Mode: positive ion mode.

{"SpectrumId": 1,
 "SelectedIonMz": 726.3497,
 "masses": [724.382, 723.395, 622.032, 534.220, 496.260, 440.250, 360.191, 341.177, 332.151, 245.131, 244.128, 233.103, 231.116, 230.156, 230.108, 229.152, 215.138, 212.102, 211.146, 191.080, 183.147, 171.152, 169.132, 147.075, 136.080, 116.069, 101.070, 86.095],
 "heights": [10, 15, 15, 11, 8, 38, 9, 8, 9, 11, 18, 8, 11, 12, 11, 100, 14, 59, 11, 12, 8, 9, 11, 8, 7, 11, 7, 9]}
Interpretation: Fragments with one fitting formula: 116.069 C5H10NO2+, 101.070 C4H9N2O+, 86.095 C5H12N+. Observed at 239 s.

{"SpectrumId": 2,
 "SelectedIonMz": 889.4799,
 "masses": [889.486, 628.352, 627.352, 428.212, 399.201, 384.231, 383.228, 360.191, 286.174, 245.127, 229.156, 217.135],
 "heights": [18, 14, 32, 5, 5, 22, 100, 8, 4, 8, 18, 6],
 "label": ["precursor", "", "", "", "", "", "", "", "", "", "C11H21N2O3+", "C13H17N2O+"]}
Interpretation: Tentatively CCC(C)C(NC(=O)C1CCCN1C(=O)CNC(=O)C1CCCN1C(=O)C(Cc1ccccc1)NC(=O)C1CCCN1C(=O)C(Cc1ccc(O)cc1)NC(=O)C(N)C(C)C)C(=O)O or a related isomer (C46H64N8O10, [M+H]+). Likely class: Carboxylic acids and derivatives. Estimated probability 0.51. Observed at 241 s.
Chance of each structure for C46H64N8O10 [M+H]+: CCC(C)C(NC(=O)C1CCCN1C(=O)CNC(=O)C1CCCN1C(=O)C(Cc1ccccc1)NC(=O)C1CCCN1C(=O)C(Cc1ccc(O)cc1)NC(=O)C(N)C(C)C)C(=O)O 38%; not listed 62%

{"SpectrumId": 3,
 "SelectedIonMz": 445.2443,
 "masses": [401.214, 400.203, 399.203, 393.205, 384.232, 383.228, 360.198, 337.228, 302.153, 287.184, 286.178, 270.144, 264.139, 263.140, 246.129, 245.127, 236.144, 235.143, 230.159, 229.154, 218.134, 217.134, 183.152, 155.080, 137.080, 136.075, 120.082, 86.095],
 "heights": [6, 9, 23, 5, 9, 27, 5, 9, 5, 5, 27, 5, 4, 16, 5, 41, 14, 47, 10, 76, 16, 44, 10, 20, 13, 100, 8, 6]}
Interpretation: Mass differences fit C2H6O to 399.203. Fragments with one fitting formula: 86.095 C5H12N+. Observed at 241 s.

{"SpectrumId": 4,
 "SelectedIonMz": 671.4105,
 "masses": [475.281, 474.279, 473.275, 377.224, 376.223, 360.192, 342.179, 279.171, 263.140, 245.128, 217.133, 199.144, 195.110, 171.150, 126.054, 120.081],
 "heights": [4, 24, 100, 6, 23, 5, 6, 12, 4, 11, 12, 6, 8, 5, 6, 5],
 "label": ["", "", "", "", "", "", "", "C15H23N2O3+", "", "C14H17N2O2+", "C13H17N2O+", "C10H19N2O2+", "", "C9H19N2O+", "", "C8H10N+"]}
Interpretation: Tentatively CC(C)CC(NC(=O)C(Cc1ccccc1)NC(=O)C1CCCN1C(=O)C1CCCN1C(=O)C(NC(=O)C(N)C(C)C)C(C)C)C(=O)O or a related isomer (C35H54N6O7, [M+H]+). Likely class: Polypeptides. Estimated probability 0.58. Observed at 241 s.
Chance of each structure for C35H54N6O7 [M+H]+: CC(C)CC(NC(=O)C(Cc1ccccc1)NC(=O)C1CCCN1C(=O)C1CCCN1C(=O)C(NC(=O)C(N)C(C)C)C(C)C)C(=O)O 58%; CCC(C)C(NC(=O)C(Cc1ccccc1)NC(=O)C1CCCN1C(=O)C1CCCN1C(=O)C(NC(=O)C(N)C(C)C)C(C)C)C(=O)O (in silico) 5%; not listed 37%

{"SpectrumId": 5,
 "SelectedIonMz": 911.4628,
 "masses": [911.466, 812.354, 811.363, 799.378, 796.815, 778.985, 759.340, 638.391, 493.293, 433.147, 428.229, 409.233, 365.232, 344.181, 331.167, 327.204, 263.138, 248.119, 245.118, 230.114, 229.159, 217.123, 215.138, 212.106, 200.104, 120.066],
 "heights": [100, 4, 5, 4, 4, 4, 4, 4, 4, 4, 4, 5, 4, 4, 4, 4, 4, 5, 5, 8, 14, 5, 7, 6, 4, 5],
 "label": ["precursor", "C40H51N7NaO10+ (loss of C6H13N)", "C41H52N6NaO10+", "", "", "", "", "", "", "", "", "", "", "", "", "", "", "", "", "", "", "C14H17O2+", "", "", "", "C4H10NO3+"]}
Interpretation: Tentatively CCC(C)C(NC(=O)C1CCCN1C(=O)CNC(=O)C1CCCN1C(=O)C(Cc1ccccc1)NC(=O)C1CCCN1C(=O)C(Cc1ccc(O)cc1)NC(=O)C(N)C(C)C)C(=O)O or a related isomer (C46H64N8O10, [M+Na]+). Likely class: Carboxylic acids and derivatives. Another ion of the same compound would help confirm this. Estimated probability 0.51. Observed at 242 s.

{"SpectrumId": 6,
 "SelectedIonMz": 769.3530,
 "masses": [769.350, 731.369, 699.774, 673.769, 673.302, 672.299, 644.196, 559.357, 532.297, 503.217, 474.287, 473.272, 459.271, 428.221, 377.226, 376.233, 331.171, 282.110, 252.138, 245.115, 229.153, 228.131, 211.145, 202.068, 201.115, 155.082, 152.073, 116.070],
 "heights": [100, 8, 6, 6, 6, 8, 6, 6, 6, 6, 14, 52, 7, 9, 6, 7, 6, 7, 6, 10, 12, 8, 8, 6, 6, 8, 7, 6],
 "label": ["precursor", "", "", "", "", "", "", "", "", "", "", "", "", "", "", "", "", "", "", "", "", "", "", "", "", "", "", "C5H10NO2+"]}
Interpretation: Ion C39H50N6NaO9+, likely [M+Na]+ of C39H50N6O9; structure open. Likely class: Polypeptides. Another ion of the same compound would help confirm this. Estimated probability 0.88. Observed at 254 s.

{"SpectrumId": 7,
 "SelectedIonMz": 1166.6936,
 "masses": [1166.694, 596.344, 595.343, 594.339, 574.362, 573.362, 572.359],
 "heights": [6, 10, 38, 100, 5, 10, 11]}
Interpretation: Tentative composition C66H98N2NaO14+. What was isolated is the M+1 isotope of that ion. Observed at 301 s.

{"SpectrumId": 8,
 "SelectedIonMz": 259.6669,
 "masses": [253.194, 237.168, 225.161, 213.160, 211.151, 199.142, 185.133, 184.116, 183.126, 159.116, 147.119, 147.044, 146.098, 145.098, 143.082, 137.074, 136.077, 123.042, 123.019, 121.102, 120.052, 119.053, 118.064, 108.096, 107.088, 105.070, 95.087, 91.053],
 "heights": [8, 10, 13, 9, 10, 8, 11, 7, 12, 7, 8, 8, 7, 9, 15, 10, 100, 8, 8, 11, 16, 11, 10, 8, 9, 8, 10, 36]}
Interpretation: Not annotated. Observed at 302 s.

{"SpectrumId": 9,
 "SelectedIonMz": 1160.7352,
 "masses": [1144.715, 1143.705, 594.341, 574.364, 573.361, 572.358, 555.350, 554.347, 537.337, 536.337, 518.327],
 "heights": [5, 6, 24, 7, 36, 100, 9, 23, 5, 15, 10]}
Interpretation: Composition C66H102N3O14+; not identified further. Another ion of the same compound would help confirm this. Some main peaks are unassigned, so the spectrum may be mixed. Observed at 302 s.

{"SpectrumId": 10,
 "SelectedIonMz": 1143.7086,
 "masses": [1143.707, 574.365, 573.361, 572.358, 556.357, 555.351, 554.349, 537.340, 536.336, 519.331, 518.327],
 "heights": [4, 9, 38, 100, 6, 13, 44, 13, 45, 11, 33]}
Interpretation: Composition C66H99N2O14+; not identified further. Some main peaks are unassigned, so the spectrum may be mixed. Observed at 302 s.

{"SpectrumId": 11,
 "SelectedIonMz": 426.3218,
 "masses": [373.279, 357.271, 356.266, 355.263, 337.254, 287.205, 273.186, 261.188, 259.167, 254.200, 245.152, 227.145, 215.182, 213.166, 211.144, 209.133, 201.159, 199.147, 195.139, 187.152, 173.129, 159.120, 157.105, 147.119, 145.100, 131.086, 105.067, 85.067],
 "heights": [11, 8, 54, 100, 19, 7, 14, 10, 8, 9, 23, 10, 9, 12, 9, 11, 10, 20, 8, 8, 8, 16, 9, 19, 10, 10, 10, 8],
 "label": ["", "", "", "C24H35O2+ (loss of H9NO3)", "C24H33O+ (loss of H11NO4)", "", "", "", "", "", "", "C16H19O+", "", "", "", "C16H17+", "", "C15H19+", "C12H19O2+", "", "", "", "", "", "C11H13+", "C10H11+", "", ""]}
Interpretation: Tentatively cholic acid, CC(CCC(=O)O)C1CCC2C3C(O)CC4CC(O)CCC4(C)C3CC(O)C12C or a related isomer (C24H40O5, [M+NH4]+). Likely class: Steroids and steroid derivatives. A better scan would help confirm this. Estimated probability 0.69. Observed at 315 s.
Chance of each structure for C24H40O5 [M+NH4]+: 1beta,3alpha,7alpha-Trihydroxy-5beta-cholan-24-oic Acid, CC(CCC(=O)O)C1CCC2C3C(O)CC4CC(O)CC(O)C4(C)C3CCC12C 4%; avicholic acid, CC(CCC(=O)O)C1C(O)CC2C3C(O)CC4CC(O)CCC4(C)C3CCC21C 3%; cholic acid, CC(CCC(=O)O)C1CCC2C3C(O)CC4CC(O)CCC4(C)C3CC(O)C12C 3%; not listed 90%

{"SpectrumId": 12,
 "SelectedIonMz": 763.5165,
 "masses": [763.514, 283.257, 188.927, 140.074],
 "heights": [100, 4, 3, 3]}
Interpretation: Tentative composition C38H76NaO13+. A better scan would help confirm this. Observed at 508 s.

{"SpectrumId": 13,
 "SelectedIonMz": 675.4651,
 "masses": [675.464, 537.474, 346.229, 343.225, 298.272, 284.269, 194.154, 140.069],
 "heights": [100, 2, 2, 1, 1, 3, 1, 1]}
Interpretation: Tentatively CCCCCCCCCCCCCCCC(=O)OCCOCCOCCOCCOCCOCCOCCOCCOCCO or a related isomer (C34H68O11, [M+Na]+). Likely class: Fatty Acyls. Another ion of the same compound would help confirm this. Estimated probability 0.65. Observed at 513 s.

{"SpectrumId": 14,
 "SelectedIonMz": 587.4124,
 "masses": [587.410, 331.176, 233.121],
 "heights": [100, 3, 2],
 "label": ["precursor", "C14H28NaO7+", ""]}
Interpretation: [M+Na]+ of C30H60O9; probably CCCCCCCCCCCCCCCC(=O)OCCOCCOCCOCCOCCOCCOCCO or a near isomer. Another ion of the same compound would help confirm this. Estimated probability 0.70. Observed at 517 s.

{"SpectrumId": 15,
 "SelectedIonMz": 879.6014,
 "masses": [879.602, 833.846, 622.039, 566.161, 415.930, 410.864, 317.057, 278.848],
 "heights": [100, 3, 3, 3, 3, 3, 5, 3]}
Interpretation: Tentative composition C44H88NaO15+. Another ion of the same compound would help confirm this. Observed at 549 s.

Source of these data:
Mass spectrometer: maXis
Setting: bioreactor
Time: 12 h
Dataset: Bile Acid Bioreactor Samples
Tags: Bile Acids
